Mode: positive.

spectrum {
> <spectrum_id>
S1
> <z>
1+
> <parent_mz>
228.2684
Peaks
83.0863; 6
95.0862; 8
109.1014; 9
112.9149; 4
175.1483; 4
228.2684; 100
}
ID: The ion is C15H34N+. RT = 91 s Energy setting: 25.

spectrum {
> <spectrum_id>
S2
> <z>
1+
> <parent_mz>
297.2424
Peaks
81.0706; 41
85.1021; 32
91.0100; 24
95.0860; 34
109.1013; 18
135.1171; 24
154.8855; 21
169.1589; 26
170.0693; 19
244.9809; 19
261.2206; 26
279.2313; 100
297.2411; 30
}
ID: The ion is C18H33O3+. This scan alone may not settle the call. RT = 92 s Energy setting: 25.

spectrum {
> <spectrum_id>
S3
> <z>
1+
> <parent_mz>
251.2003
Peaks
81.0705; 28 C6H9+
99.0811; 14 C6H11O+
107.0860; 15 C8H11+
119.0859; 22 C9H11+
121.1016; 30 C9H13+
131.0857; 16 C10H11+
133.1015; 24 C10H13+
135.1171; 17 C10H15+
147.1168; 14 C11H15+
215.1792; 28
223.9768; 32
233.1902; 34
241.9875; 69
251.2009; 100 C16H27O2+ precursor
}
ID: The ion is C16H27O2+. RT = 93 s Energy setting: 25.

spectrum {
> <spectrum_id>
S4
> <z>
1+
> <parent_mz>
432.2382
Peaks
119.0858; 100 C9H11+
135.0806; 26 C9H11O+
252.8623; 7
301.0448; 7
337.2849; 8
}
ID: Tentative composition C24H34NO6+. RT = 95 s Energy setting: 25.

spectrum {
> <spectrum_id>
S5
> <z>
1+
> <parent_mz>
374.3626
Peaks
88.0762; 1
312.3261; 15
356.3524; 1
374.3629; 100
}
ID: Tentative composition C22H48NO3+. Another ion of the same compound would help confirm this. RT = 95 s Energy setting: 25.

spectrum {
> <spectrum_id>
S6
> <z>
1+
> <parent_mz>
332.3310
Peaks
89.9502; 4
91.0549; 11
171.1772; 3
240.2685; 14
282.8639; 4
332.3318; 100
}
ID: The ion is C23H42N+. RT = 95 s Energy setting: 25.

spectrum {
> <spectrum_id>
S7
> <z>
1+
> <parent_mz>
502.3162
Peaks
81.0567; 7
84.0545; 7
86.9473; 6
88.1127; 100
89.0603; 23
119.0859; 12 C9H11+
133.0859; 18
165.0912; 8 C10H13O2+
291.2317; 12
293.1779; 7
}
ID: Tentative composition C29H44NO6+. This scan alone may not settle the call. RT = 95 s Energy setting: 25.

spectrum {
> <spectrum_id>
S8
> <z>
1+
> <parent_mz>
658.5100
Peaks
81.8867; 10
85.1018; 32 C6H13+
87.0449; 13 C4H7O2+
89.0604; 96 C4H9O2+
117.0911; 7 C6H13O2+
133.0862; 100 C6H13O3+
177.1123; 27 C8H17O4+
221.1381; 8
257.3143; 7
338.2543; 7
408.8941; 7
459.2780; 9
579.6146; 22
658.5114; 10 C33H72NO11+ precursor
}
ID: Likely formula C33H68O11 ([M+NH4]+, ion C33H72NO11+). Likely class: Organooxygen compounds. RT = 95 s Energy setting: 25.
Chance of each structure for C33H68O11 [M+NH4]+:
  C13-Alcohol-10-ethoxylate, CCCCCCCCCCCCCOCCOCCOCCOCCOCCOCCOCCOCCOCCOCCO, p=0.22
  CCCCCCCCCCCC(C)OCCOCCOCCOCCOCCOCCOCCOCCOCCOCCO, p=0.20
  CC(C)CCCCCCCCCCOCCOCCOCCOCCOCCOCCOCCOCCOCCOCCO, p=0.05
  none of these, p=0.53

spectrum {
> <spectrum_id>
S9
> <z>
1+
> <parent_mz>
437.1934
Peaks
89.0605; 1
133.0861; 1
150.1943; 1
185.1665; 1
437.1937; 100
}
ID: Tentative composition C24H30NaO6+. RT = 96 s Energy setting: 25.

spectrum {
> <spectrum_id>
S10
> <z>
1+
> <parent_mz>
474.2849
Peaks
96.8656; 4
106.0331; 4
119.0859; 100 C9H11+
135.0802; 20 C9H11O+
188.0993; 3
228.0564; 4
}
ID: Tentative composition C27H40NO6+. RT = 96 s Energy setting: 25.

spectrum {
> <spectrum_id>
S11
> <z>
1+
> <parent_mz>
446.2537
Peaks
119.0858; 100 C9H11+
135.0806; 26 C9H11O+
360.4033; 3
363.7631; 3
415.2127; 7 C24H31O6+ loss of CH5N
}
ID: Likely formula C25H32O6 ([M+NH4]+, ion C25H36NO6+). RT = 96 s Energy setting: 25.
Chance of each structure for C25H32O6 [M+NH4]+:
  Cc1ccc(C2OC(C(O)CO)C3OC(c4ccc(C)c(C)c4)OC(C)C3O2)cc1C, p=0.13
  Cc1ccc(C2OC3COC(c4ccc(C(C)C)cc4)OC3C(C(O)CO)O2)cc1C, p=0.09
  Cc1ccc(C2OCC3OC(c4ccc(C(C)C)cc4)OC(C(O)CO)C3O2)cc1C, p=0.05
  none of these, p=0.73

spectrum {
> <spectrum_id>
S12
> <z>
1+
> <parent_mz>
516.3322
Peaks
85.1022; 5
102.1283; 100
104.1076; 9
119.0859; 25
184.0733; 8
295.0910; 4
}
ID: Low-mass fragments fit 119.0859 C9H11+, 104.1076 C5H14NO+, 102.1283 C6H16N+, 85.1022 C6H13+. No confident formula. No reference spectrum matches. RT = 97 s Energy setting: 25.

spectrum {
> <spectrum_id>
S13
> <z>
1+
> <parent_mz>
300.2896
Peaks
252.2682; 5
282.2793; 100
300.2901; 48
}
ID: The ion is C18H38NO2+. This scan alone may not settle the call. RT = 97 s Energy setting: 25.

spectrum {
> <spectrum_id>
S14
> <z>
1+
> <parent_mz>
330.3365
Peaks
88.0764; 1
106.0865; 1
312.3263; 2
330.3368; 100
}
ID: The ion is C20H44NO2+. RT = 98 s Energy setting: 25.

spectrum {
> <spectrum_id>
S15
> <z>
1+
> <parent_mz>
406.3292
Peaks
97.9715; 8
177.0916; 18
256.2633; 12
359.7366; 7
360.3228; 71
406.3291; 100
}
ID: Tentative composition C23H45NNaO3+. This scan alone may not settle the call. RT = 99 s Energy setting: 25.

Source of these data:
Sample origin: Homo sapiens
Instrument: Thermo Q Exactive Orbitrap
This injection: a blank or control run
Medium: DMEM with 10% fetal bovine serum
Strain: RCC4
Extract: methanol-chloroform lipid extraction
Method: positive ion mode
Material: renal cancer cells
Genotype: control shRNA (shNC)
Study: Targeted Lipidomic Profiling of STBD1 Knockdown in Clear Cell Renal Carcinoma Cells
